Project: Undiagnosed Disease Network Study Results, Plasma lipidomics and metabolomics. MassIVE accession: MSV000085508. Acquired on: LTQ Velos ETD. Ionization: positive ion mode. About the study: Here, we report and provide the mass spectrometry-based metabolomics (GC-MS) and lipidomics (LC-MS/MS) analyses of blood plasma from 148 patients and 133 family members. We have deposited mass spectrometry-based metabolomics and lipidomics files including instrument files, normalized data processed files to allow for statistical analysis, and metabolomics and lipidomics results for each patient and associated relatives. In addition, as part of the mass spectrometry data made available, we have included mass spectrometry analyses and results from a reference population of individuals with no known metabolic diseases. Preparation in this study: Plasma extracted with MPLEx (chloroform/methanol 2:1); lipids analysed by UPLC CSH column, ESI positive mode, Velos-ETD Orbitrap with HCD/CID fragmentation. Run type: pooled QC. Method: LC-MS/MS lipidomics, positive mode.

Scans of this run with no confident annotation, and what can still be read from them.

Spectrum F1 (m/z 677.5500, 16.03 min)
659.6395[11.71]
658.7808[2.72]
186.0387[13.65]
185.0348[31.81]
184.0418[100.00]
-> Likely inorganic or metal-containing ion. This scan alone may not settle the call.

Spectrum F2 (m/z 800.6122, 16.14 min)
752.4739[4.74]
741.4565[9.76]
713.5011[12.45]
712.4875[10.82]
673.0547[5.11]
617.4543[100.00] (C34H66O7P+)
595.4720[21.77] (C35H66NO4P+•)
570.5503[12.07]
455.0790[5.48]
404.7378[4.94]
384.1003[4.97]
355.0675[4.82]
291.1848[4.00]
241.0263[4.85] (C10H10O5P+)
224.9159[4.28]
184.0731[91.94] (C5H15NO4P+)
146.9818[44.24]
94.9354[4.08]
-> C45H87NO8P+; most likely C45H86NO8P as [M+H]+. No structure assigned. This scan alone may not settle the call.

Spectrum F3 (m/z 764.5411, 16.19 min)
610.5754[8.75] (C38H76NO4+)
592.5356[100.00]
591.7214[4.76]
570.5529[76.51]
569.5978[3.75]
522.2819[4.65] (C24H45NO9P+)
448.2606[2.95]
194.9706[98.24]
176.9348[2.65]
-> Best ion formula, uncertain: C40H79NO10P+. This scan alone may not settle the call.

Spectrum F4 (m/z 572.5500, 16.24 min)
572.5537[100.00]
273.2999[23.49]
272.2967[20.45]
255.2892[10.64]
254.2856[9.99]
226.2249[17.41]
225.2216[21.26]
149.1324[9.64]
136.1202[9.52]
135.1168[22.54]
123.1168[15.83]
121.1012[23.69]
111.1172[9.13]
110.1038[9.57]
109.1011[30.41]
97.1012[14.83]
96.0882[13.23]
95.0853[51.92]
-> Fragments with one fitting formula: 149.1324 C11H17+, 135.1168 C10H15+, 123.1168 C9H15+, 121.1012 C9H13+, 111.1172 C8H15+, 109.1011 C8H13+, 97.1012 C7H13+, 95.0853 C7H11+. No confident formula. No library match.

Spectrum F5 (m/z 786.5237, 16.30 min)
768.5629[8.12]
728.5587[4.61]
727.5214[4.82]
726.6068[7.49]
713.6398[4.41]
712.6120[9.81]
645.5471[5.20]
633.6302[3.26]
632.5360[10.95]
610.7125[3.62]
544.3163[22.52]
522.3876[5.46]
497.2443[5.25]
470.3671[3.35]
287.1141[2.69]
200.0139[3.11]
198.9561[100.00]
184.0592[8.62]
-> Best ion formula, uncertain: C40H78NNaO10P+. This ion alone may not settle the call.

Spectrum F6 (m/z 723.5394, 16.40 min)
723.5414[3.88] (C39H77N2NaO6P+ (precursor))
664.4683[40.43] (C36H68NNaO6P+ (loss of C3H9N))
540.4753[100.00]
518.4937[2.35]
500.4821[2.51]
146.9819[11.57] (C2H5NaO4P+)
-> Tentatively the lipid SM 34:2;O2 (C39H77N2O6P, [M+Na]+).

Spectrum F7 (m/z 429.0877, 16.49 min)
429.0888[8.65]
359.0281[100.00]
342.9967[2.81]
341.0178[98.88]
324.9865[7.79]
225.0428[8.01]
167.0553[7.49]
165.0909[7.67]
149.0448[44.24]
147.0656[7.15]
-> Likely siloxane background ion.

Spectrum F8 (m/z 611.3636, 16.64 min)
555.3024[23.71] (C36H44O3P+ (loss of C4H8))
499.2398[100.00] (C32H36O3P+)
443.1768[12.77] (C28H28O3P+)
-> Best ion formula, uncertain: C40H52O3P+.
Candidates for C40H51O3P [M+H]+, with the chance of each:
  CC(C)(C)c1ccc(OP(Oc2ccc(-c3ccccc3)cc2)Oc2ccc(C(C)(C)C)cc2C(C)(C)C)c(C(C)(C)C)c1 (in silico): 0.10
  not listed: 0.90

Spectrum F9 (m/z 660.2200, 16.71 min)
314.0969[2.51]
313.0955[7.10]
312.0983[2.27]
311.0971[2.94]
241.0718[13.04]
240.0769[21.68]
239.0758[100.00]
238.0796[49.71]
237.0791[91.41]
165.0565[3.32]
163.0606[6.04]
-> Ranked ion formulas (unconfirmed): C31H38N3O11S+ (score 0.09, explains 98%). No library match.

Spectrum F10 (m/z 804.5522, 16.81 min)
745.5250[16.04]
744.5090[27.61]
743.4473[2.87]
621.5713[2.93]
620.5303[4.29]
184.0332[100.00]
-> Best ion formula, uncertain: C46H79NO8P+. This scan alone may not settle the call.

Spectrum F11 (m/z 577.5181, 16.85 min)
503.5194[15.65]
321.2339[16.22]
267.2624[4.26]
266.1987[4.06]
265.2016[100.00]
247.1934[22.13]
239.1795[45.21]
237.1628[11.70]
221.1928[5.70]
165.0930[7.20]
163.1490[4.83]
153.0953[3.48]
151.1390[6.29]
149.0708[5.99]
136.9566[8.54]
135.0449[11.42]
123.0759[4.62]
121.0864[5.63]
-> Composition C37H69O4+; not identified further. This scan alone may not settle the call.

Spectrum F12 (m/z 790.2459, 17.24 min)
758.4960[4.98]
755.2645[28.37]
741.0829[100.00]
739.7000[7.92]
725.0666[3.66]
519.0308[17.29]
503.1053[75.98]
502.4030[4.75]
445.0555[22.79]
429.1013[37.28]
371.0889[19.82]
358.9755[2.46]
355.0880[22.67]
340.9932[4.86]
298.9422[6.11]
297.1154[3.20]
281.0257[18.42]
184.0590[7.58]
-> Likely siloxane background ion. This scan alone may not settle the call.

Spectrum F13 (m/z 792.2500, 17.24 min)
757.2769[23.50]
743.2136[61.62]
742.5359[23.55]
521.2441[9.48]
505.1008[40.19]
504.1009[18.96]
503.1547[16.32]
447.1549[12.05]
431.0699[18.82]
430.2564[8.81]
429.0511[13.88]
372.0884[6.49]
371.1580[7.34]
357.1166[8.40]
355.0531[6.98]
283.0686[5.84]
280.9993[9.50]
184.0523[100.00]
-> Likely siloxane background ion. This scan alone may not settle the call.

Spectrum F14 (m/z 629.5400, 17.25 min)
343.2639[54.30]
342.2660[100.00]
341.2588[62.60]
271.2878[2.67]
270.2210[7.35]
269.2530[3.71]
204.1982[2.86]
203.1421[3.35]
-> Best ion formula, uncertain: C41H71O4+. What was isolated is the M+2 isotope of that ion.

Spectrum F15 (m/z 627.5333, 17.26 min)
627.5352[38.16] (C41H71O4+ (precursor))
395.3157[11.11] (C24H43O4+)
341.3050[100.00] (C21H41O3+)
203.1794[19.68] (C15H23+)
147.1169[9.67] (C11H15+)
133.1012[19.71] (C10H13+)
131.0854[8.72] (C10H11+)
123.1167[10.48] (C9H15+)
121.1010[10.44] (C9H13+)
119.0855[21.69] (C9H11+)
117.0697[8.04] (C9H9+)
109.1010[18.77] (C8H13+)
107.0853[7.99] (C8H11+)
105.0698[17.11] (C8H9+)
97.1009[9.76] (C7H13+)
95.0853[30.40] (C7H11+)
93.0696[12.16] (C7H9+)
91.0539[16.63] (C7H7+)
-> Best ion formula, uncertain: C41H71O4+.
